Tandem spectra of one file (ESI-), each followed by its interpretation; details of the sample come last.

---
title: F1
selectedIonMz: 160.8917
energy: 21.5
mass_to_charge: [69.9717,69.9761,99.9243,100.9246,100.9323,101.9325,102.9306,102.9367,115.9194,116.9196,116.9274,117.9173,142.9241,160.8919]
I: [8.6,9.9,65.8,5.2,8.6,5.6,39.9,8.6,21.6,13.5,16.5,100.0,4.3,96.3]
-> Likely inorganic or metal-containing ion. The spectrum may be mixed. RT = 24.0 min

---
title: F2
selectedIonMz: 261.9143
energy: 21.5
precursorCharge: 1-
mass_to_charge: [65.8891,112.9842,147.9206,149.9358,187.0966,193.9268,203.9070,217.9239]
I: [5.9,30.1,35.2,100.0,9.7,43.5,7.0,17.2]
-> Likely inorganic or metal-containing ion. RT = 24.0 min

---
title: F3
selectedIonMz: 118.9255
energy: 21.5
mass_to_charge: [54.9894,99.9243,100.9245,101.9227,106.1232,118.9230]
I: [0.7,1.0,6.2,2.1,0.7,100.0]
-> Likely inorganic or metal-containing ion. RT = 24.0 min

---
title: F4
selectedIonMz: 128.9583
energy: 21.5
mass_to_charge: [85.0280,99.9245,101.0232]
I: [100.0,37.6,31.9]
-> Likely inorganic or metal-containing ion. This scan alone may not settle the call. The spectrum may be mixed. RT = 24.0 min

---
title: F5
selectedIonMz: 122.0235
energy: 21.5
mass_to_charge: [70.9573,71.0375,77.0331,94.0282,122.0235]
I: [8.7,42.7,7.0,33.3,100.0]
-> Likely inorganic or metal-containing ion. This scan alone may not settle the call. RT = 24.0 min

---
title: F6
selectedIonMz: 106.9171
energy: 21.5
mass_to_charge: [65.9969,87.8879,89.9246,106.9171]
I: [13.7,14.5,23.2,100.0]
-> Likely inorganic or metal-containing ion. RT = 24.0 min

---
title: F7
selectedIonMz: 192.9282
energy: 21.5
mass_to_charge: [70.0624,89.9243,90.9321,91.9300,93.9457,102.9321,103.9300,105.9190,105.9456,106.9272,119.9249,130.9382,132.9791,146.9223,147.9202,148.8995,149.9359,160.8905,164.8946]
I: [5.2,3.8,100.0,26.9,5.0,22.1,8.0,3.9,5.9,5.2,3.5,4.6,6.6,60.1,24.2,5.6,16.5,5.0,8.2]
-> Likely inorganic or metal-containing ion. RT = 24.0 min

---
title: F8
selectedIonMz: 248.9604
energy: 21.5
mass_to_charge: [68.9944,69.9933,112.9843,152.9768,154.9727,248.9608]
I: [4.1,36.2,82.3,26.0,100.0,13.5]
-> Likely inorganic or metal-containing ion. RT = 24.0 min

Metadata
Organism or sample type: Solanum lycopersicum
Instrument: Thermo Q Exactive Plus Orbitrap
Preparation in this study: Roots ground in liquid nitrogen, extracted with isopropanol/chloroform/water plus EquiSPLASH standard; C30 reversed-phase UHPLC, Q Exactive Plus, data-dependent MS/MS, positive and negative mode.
This injection: material: roots; strain: Moneymaker; extract: isopropanol/chloroform/methanol lipid extraction; method: C30 reversed phase, negative mode; treatment: control (no waterlogging)
Data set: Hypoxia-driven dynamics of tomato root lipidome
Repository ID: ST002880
